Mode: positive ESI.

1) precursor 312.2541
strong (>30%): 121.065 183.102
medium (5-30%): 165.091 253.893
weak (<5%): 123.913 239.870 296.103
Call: [M+NH4]+ of C18H30O3; a weak lead is NP-40, CC(C)(C)CC(C)(C)c1ccc(OCCOCCO)cc1 or something close to it. (p = 0.51). Retention 213 s.
Annotated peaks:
m/z 183.102 C10H15O3+ loss of C8H19N
m/z 165.091 C10H13O2+ loss of C8H21NO
m/z 121.065 C8H9O+ loss of C10H25NO2
Candidates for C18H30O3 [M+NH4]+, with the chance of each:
NP-40, CC(C)(C)CC(C)(C)c1ccc(OCCOCCO)cc1: 0.44
not listed: 0.56

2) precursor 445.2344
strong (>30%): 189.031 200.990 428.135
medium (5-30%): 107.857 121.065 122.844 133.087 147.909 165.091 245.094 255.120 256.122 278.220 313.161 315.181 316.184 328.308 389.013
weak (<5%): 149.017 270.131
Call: Low-mass fragments fit 133.087 C6H13O3+, 121.065 C8H9O+. Formula: undetermined. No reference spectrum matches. Retention 211 s.

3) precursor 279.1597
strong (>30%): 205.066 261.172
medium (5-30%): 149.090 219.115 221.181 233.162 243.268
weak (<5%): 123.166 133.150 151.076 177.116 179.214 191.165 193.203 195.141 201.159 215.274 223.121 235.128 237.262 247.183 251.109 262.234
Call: Composition C16H23O4+; not identified further. This scan alone may not settle the call. Much of the strong signal is not assigned to this ion. Retention 227 s.

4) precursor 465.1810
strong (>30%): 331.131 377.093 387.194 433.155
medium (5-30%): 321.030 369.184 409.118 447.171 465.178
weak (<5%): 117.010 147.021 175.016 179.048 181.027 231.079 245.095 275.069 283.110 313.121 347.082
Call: Precursor loses CH4O to 433.155, C4H8 to 409.118. Candidate ion formulas, none certain: C20H35O8P2+ (100% of fragment height). Top candidate: [M+H]+ of C20H34O8P2. Under C20H35O8P2+: peaks explained: 447.171 C20H33O7P2+, 433.155 C19H31O7P2+, 409.118 C16H27O8P2+, 377.093 C15H23O7P2+, 369.184 C19H30O5P+, 321.030 C11H15O7P2+, 313.121 C15H22O5P+, 181.027 C5H10O5P+. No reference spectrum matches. Retention 222 s.

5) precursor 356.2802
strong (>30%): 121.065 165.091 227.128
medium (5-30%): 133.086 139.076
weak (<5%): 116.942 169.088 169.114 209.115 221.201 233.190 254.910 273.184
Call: [M+NH4]+ of C20H34O4; a weak lead is CC(C)(C)CC(C)(C)c1ccc(OCCOCCOCCO)cc1 or something close to it. Likely class: Benzene and substituted derivatives. (p = 0.52). Retention 225 s.
Annotated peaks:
m/z 227.128 C12H19O4+ loss of C8H19N
m/z 165.091 C10H13O2+ loss of C10H25NO2
m/z 139.076 C8H11O2+
m/z 121.065 C8H9O+
Candidates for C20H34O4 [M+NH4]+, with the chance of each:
CC(C)(C)CC(C)(C)c1ccc(OCCOCCOCCO)cc1: 0.38
CCCCCC(C)(C)c1ccc(OCCOCCOCCO)cc1: 0.06
not listed: 0.56

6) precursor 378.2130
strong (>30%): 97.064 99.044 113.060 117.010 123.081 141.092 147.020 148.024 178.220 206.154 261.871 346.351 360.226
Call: Tentative composition C17H32NO8+. The call may need more than this one scan. (p = 0.56). Retention 220 s.
Annotated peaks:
m/z 206.154 C13H20NO+ loss of C4H12O7
m/z 141.092 C8H13O2+
m/z 123.081 C8H11O+
m/z 113.060 C6H9O2+
m/z 99.044 C5H7O2+
m/z 97.064 C6H9O+

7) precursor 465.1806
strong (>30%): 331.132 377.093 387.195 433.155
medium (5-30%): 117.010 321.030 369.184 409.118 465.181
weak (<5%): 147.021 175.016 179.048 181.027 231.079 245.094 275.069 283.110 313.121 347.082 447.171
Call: Precursor loses CH4O to 433.155, C4H8 to 409.118. Candidate ion formulas, none certain: C20H35O8P2+ (98% of fragment height). Top candidate: [M+H]+ of C20H34O8P2. Under C20H35O8P2+: peaks explained: 447.171 C20H33O7P2+, 433.155 C19H31O7P2+, 409.118 C16H27O8P2+, 377.093 C15H23O7P2+, 369.184 C19H30O5P+, 321.030 C11H15O7P2+, 313.121 C15H22O5P+, 181.027 C5H10O5P+. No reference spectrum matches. Retention 244 s.

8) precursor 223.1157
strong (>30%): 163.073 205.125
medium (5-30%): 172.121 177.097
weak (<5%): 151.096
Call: Composition C13H19OS+; not identified further. This scan alone may not settle the call. Much of the strong signal is not assigned to this ion. Retention 230 s.

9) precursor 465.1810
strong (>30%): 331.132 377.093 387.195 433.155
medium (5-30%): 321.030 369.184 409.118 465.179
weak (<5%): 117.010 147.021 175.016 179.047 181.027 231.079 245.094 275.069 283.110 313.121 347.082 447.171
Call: Precursor loses CH4O to 433.155, C4H8 to 409.118. Candidate ion formulas, none certain: C20H35O8P2+ (100% of fragment height). Top candidate: [M+H]+ of C20H34O8P2. Under C20H35O8P2+: peaks explained: 447.171 C20H33O7P2+, 433.155 C19H31O7P2+, 409.118 C16H27O8P2+, 377.093 C15H23O7P2+, 369.184 C19H30O5P+, 321.030 C11H15O7P2+, 313.121 C15H22O5P+, 181.027 C5H10O5P+. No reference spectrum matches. Retention 233 s.

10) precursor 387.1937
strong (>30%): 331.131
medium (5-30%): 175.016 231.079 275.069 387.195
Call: Precursor loses C4H8 to 331.131. Candidate ion formulas, none certain: C19H32O6P+ (100% of fragment height); C24H28NaO3+ (100% of fragment height). Under C19H32O6P+: main product ions: 331.131 C15H24O6P+, 275.069 C11H16O6P+, 231.079 C10H16O4P+, 175.016 C6H8O4P+. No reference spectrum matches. Retention 243 s.

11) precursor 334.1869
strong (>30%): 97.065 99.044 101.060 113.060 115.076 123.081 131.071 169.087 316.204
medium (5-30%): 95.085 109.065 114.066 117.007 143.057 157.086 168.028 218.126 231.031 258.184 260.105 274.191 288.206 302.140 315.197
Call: C15H28NO7+; most likely C15H24O7 as [M+NH4]+. No structure assigned. This scan alone may not settle the call. (p = 0.75). Retention 208 s.
Annotated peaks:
m/z 169.087 C9H13O3+ loss of C6H15NO4
m/z 157.086 C8H13O3+ loss of C7H15NO4
m/z 131.071 C6H11O3+
m/z 123.081 C8H11O+
m/z 115.076 C6H11O2+
m/z 113.060 C6H9O2+
m/z 109.065 C7H9O+
m/z 101.060 C5H9O2+
m/z 99.044 C5H7O2+
m/z 97.065 C6H9O+
m/z 95.085 C7H11+

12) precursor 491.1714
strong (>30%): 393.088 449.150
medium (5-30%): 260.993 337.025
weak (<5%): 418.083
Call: Formula: undetermined. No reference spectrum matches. Retention 237 s.

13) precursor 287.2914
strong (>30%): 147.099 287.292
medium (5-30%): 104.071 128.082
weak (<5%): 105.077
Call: Formula: undetermined. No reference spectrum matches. Retention 251 s.

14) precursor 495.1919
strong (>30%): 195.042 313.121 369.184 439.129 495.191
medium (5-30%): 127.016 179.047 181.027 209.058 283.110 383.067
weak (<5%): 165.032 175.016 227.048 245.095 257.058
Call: Precursor loses C4H8 to 439.129. Candidate ion formulas, none certain: C21H37O9P2+ (100% of fragment height). Top candidate: [M+H]+ of C21H36O9P2. Under C21H37O9P2+: main product ions: 439.129 C17H29O9P2+, 383.067 C13H21O9P2+, 369.184 C19H30O5P+, 313.121 C15H22O5P+, 283.110 C14H20O4P+, 227.048 C10H12O4P+, 209.058 C7H14O5P+, 195.042 C6H12O5P+, 181.027 C5H10O5P+, 179.047 C6H12O4P+, 127.016 C2H8O4P+. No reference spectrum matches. Retention 247 s.

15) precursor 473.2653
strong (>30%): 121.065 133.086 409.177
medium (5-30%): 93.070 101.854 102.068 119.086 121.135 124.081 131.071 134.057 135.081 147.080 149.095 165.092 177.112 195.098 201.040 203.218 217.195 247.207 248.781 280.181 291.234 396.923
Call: Low-mass fragments fit 165.092 C10H13O2+, 133.086 C6H13O3+, 131.071 C6H11O3+, 121.065 C8H9O+, 119.086 C9H11+, 93.070 C7H9+. Possible markers: 133.086 (polyethylene glycol unit). Formula: undetermined. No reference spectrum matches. Retention 240 s.

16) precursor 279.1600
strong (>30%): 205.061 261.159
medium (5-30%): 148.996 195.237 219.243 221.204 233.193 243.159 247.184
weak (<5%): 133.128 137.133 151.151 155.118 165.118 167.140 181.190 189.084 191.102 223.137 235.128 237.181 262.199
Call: Composition C16H23O4+; not identified further. This scan alone may not settle the call. Much of the strong signal is not assigned to this ion. Retention 213 s.

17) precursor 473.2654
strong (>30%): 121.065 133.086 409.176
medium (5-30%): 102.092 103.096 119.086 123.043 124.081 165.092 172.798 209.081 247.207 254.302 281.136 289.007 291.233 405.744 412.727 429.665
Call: Low-mass fragments fit 133.086 C6H13O3+, 121.065 C8H9O+, 119.086 C9H11+, 102.092 C5H12NO+. Possible markers: 133.086 (polyethylene glycol unit). Formula: undetermined. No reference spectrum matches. Retention 250 s.

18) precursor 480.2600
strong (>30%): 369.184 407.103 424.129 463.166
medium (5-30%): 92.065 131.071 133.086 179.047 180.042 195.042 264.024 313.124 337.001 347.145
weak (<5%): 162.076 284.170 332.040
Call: Low-mass fragments fit 133.086 C6H13O3+, 131.071 C6H11O3+. Formula: undetermined. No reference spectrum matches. Retention 238 s.

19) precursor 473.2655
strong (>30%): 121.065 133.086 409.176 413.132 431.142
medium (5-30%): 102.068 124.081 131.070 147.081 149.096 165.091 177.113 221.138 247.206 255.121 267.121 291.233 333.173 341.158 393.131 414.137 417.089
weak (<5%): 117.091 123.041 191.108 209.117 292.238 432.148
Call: Low-mass fragments fit 165.091 C10H13O2+, 149.096 C10H13O+, 133.086 C6H13O3+, 131.070 C6H11O3+, 121.065 C8H9O+. Possible markers: 133.086 (polyethylene glycol unit). Formula: undetermined. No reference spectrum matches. Retention 231 s.

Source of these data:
Organism: Homo sapiens
Instrument: LTQ Velos ETD
Sample: clinical group: reference population, no known metabolic disease; method: LC-MS/MS lipidomics, positive mode; material: cerebrospinal fluid
Project: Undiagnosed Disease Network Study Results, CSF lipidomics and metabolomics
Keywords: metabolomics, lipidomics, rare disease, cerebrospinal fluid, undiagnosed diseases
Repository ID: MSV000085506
